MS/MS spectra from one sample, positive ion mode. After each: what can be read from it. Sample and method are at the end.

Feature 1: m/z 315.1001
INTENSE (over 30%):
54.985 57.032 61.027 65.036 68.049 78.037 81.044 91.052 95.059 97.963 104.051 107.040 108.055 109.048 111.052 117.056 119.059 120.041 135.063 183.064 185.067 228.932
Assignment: Fragments with one fitting formula: 109.048 C3H9O4+, 61.027 C2H5O2+, 57.032 C3H5O+. Formula: undetermined. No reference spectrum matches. tR 21 s.

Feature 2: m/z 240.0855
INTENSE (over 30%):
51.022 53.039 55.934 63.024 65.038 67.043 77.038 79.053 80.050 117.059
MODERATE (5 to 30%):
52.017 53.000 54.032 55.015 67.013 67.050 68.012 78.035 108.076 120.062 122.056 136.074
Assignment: Fragments with one fitting formula: 80.050 C5H6N+, 68.012 C3H2NO+, 53.039 C4H5+, 52.017 C3H2N+. Formula: undetermined. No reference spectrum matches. tR 29 s.

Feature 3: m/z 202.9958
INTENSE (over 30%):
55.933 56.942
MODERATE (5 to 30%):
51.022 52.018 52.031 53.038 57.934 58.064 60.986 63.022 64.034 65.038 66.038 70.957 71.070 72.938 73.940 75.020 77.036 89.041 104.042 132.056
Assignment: Fragments with one fitting formula: 52.018 C3H2N+. Formula: undetermined. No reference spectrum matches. tR 29 s.

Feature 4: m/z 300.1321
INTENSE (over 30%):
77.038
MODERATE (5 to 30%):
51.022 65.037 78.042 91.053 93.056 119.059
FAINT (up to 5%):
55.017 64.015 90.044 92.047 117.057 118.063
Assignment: Likely formula C16H17N3O3 ([M+H]+, ion C16H18N3O3+). tR 43 s.
Annotated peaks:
- m/z 51.022 C4H3+
- m/z 65.037 C5H5+
- m/z 77.038 C6H5+
- m/z 91.053 C7H7+
- m/z 119.059 C7H7N2+

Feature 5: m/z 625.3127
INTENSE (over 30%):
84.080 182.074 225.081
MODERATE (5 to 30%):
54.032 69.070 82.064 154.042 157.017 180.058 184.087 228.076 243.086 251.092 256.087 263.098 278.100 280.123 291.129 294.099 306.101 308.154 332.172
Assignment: Fragments with one fitting formula: 84.080 C5H10N+, 69.070 C5H9+, 54.032 C3H4N+. Commonly read as 84.080 (lysine or pipecolate immonium), though other structures fit. Formula: undetermined. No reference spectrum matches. tR 59 s.

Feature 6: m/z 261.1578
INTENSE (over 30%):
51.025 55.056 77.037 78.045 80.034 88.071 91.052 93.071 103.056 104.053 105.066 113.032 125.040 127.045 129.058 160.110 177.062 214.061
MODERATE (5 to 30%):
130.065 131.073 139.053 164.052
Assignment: Likely formula C15H20N2O2 ([M+H]+, ion C15H21N2O2+). A better scan would help confirm this. tR 89 s.
Annotated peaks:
- m/z 77.037 C6H5+
- m/z 91.052 C7H7+
- m/z 105.066 C3H9N2O2+
- m/z 130.065 C9H8N+
- m/z 139.053 C11H7+
- m/z 160.110 C11H14N+

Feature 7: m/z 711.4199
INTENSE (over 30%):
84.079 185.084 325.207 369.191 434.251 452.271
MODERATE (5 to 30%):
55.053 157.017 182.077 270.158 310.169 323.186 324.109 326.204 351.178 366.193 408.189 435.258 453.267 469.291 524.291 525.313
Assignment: Fragments with one fitting formula: 84.079 C5H10N+, 55.053 C4H7+. Commonly read as 84.079 (lysine or pipecolate immonium), though other structures fit. Formula: undetermined. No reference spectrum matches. tR 93 s.

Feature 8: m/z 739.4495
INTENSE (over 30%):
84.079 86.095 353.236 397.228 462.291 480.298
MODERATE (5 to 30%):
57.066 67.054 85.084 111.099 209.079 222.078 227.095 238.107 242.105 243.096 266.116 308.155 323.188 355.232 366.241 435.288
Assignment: Fragments with one fitting formula: 86.095 C5H12N+. Commonly read as 86.095 (leucine or isoleucine immonium), though other structures fit. Formula: undetermined. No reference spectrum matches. tR 108 s.

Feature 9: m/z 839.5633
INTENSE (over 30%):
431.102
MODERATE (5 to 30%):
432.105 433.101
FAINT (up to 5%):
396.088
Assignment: The ion is C48H80NaO10+. This ion alone may not settle the call. tR 112 s.

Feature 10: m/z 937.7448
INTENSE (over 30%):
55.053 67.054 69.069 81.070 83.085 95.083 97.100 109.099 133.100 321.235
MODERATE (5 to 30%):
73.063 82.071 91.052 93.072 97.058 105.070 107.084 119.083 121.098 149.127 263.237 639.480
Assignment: Best ion formula, uncertain: C57H102NaO8+. tR 179 s.
Annotated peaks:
- m/z 55.053 C4H7+
- m/z 67.054 C5H7+
- m/z 69.069 C5H9+
- m/z 73.063 C4H9O+
- m/z 81.070 C6H9+
- m/z 83.085 C6H11+
- m/z 97.100 C7H13+
- m/z 105.070 C8H9+
- m/z 133.100 C10H13+
- m/z 263.237 C18H31O+

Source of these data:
Organism: Antarctic bacteria
Instrument: Agilent QTOF
Preparation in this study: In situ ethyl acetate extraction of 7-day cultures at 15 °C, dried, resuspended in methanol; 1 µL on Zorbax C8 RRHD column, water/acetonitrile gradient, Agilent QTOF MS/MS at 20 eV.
Treatment: lipopolysaccharide (LPS)
Medium: CGA
Title: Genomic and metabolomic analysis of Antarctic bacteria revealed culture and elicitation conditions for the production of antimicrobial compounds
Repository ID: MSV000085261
